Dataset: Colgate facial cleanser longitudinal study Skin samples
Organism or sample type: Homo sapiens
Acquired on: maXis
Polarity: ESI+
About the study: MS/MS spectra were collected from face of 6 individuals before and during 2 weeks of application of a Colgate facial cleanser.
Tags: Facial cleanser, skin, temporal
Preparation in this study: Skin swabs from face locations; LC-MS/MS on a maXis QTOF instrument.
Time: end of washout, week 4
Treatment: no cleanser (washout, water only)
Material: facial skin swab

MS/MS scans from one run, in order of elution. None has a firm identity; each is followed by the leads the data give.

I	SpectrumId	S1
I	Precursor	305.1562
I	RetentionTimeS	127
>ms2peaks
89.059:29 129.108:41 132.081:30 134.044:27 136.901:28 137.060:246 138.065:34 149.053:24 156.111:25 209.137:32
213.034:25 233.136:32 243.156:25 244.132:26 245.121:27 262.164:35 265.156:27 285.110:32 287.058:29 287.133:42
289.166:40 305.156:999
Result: The ion is C12H26NaO7+. This ion alone may not settle the call.

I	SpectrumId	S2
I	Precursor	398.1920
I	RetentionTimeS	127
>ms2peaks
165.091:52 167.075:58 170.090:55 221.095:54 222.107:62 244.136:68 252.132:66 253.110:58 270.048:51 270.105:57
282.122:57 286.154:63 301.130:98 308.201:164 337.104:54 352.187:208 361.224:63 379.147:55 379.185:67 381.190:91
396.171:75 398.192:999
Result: Mass differences fit CH2O2 to 352.187, C6H10O4 to 252.132. Formula: undetermined. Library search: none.

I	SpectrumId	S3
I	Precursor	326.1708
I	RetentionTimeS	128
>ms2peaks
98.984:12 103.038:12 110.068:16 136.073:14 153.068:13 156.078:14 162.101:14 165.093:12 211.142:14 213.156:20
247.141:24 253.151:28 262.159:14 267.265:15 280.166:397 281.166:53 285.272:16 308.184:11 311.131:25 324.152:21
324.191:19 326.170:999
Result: Likely formula C15H23N3O5 ([M+H]+, ion C15H24N3O5+). Likely class: Carboxylic acids and derivatives. A better scan would help confirm this. (p = 0.76).
Fragment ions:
- m/z 280.166 C14H22N3O3+ (CH2O2 lost)
- m/z 326.170 precursor
Structure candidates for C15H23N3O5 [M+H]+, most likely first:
- O=C(O)CCCCCCCC(=O)NC(Cc1cnc[nH]1)C(=O)O (in silico) (14%)
- not listed (86%)

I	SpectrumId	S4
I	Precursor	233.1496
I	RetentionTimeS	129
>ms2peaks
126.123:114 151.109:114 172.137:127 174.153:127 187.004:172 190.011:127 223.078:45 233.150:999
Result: Best ion formula, uncertain: C10H21N2O4+. A better scan would help confirm this.

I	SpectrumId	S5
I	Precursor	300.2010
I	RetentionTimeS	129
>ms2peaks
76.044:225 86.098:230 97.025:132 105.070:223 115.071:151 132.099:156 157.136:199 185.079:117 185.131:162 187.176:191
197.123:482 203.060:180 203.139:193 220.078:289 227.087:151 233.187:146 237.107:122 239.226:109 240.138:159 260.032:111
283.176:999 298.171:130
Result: The ion is C12H30NO7+. A better scan would help confirm this.

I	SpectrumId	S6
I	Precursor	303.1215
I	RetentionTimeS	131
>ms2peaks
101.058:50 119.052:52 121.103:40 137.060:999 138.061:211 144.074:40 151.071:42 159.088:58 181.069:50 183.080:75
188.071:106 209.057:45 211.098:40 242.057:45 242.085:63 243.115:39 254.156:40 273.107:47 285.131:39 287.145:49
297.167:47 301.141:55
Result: Likely formula C17H18O5 ([M+H]+, ion C17H19O5+). (p = 0.77).
Fragment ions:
- m/z 137.060 C8H9O2+
- m/z 183.080 C13H11O+

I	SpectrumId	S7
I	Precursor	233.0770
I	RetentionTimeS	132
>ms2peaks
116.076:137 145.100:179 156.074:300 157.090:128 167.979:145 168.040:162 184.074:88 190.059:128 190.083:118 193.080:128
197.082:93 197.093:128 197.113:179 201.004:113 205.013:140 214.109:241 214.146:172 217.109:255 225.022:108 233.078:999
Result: Best ion formula, uncertain: C11H14NaO4+. A better scan would help confirm this.

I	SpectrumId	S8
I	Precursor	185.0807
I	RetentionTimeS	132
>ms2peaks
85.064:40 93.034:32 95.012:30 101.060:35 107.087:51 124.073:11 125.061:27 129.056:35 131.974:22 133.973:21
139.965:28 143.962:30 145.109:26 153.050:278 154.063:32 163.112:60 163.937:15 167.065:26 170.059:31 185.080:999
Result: Likely formula C9H12O4 ([M+H]+, ion C9H13O4+).

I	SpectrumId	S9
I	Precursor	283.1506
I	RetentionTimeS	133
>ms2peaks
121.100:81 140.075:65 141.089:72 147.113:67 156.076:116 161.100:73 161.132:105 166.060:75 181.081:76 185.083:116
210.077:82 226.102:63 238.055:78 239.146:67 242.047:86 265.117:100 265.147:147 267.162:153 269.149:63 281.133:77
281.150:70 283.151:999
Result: Mass differences fit C6H10O5 to 121.100. Formula: undetermined. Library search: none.

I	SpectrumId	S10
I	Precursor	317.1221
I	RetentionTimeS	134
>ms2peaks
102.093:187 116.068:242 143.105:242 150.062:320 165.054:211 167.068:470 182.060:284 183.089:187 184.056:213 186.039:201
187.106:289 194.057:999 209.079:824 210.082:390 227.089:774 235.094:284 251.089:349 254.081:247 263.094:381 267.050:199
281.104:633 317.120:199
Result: Best ion formula, uncertain: C14H21O8+. A better scan would help confirm this.

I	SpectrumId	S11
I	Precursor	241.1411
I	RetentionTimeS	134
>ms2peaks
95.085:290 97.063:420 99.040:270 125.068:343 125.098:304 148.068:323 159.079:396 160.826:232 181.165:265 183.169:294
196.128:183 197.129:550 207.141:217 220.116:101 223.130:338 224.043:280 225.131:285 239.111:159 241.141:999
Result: Mass differences fit H2O to 223.130. Small ions: 95.085 C7H11+. Formula: undetermined. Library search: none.

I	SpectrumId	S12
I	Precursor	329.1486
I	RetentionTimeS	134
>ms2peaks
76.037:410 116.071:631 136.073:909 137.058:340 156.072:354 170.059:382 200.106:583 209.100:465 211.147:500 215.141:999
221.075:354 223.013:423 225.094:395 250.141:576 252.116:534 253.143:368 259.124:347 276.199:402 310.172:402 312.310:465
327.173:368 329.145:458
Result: Best ion formula, uncertain: C18H21N2O4+.

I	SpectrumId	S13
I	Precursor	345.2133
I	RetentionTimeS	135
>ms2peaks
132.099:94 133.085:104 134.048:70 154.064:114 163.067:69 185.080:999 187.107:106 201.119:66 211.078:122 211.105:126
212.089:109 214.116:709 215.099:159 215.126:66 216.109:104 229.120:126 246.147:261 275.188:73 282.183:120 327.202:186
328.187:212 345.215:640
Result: Best ion formula, uncertain: C15H29N4O5+. A better scan would help confirm this. (p = 0.80).
Fragment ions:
- m/z 154.064 C11H8N+
- m/z 185.080 C9H13O4+
- m/z 187.107 C8H15N2O3+
- m/z 215.126 C11H19O4+
- m/z 327.202 C15H27N4O4+ (H2O lost)
- m/z 328.187 C15H26N3O5+ (NH3 lost)
- m/z 345.215 precursor
Structure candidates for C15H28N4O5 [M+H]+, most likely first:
- Val-Asn-Leu, CC(C)CC(NC(=O)C(CC(N)=O)NC(=O)C(N)C(C)C)C(=O)O (10%)
- Val-Asn-Ile, CCC(C)C(NC(=O)C(CC(N)=O)NC(=O)C(N)C(C)C)C(=O)O (9%)
- not listed (81%)

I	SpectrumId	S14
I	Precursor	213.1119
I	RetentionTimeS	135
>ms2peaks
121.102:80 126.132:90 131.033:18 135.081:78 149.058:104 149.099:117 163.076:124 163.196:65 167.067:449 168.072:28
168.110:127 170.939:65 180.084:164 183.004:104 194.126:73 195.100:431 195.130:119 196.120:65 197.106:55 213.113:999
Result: Likely formula C11H16O4 ([M+H]+, ion C11H17O4+).

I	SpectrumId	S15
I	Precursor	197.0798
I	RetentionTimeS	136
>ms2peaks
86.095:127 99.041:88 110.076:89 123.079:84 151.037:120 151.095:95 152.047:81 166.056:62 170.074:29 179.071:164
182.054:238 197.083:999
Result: Mass differences fit C2H6O to 151.037, C2H2O3 to 123.079. Formula: undetermined. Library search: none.
